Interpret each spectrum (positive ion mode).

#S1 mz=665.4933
strong (>30%): 57.035 57.068 [C4H9+] 69.069 [C5H9+] 71.083 85.101 [C6H13+] 105.067
medium (5-30%): 55.020 55.052 95.085 [C7H11+] 341.188
Interpretation: Ion formula probably C37H70NaO8+. The call may need more than this one scan. Retention time: 3.4 min.

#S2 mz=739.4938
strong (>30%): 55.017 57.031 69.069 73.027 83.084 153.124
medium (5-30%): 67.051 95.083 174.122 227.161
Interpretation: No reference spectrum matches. No formula scored well. Fragments with one fitting formula: 83.084 C6H11+, 73.027 C3H5O2+, 69.069 C5H9+, 55.017 C3H3O+. Retention time: 3.1 min.

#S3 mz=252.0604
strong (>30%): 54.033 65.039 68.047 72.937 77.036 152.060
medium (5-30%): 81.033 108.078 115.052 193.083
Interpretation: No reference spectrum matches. No formula scored well. Fragments with one fitting formula: 65.039 C5H5+, 54.033 C3H4N+. Retention time: 1.5 min.

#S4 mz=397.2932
strong (>30%): 55.017 [C3H3O+] 55.054 [C4H7+] 69.069 [C5H9+]
medium (5-30%): 56.021 56.055 57.074 67.053 [C5H7+] 73.065 [C4H9O+] 77.037 79.053 [C6H7+]
Interpretation: Ion formula probably C23H41O5+. Retention time: 2.8 min.

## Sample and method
Species: Antarctic bacteria
Instrument: Agilent QTOF
Treatment: sodium nitroprusside (SNP)
Medium: CGA
Project: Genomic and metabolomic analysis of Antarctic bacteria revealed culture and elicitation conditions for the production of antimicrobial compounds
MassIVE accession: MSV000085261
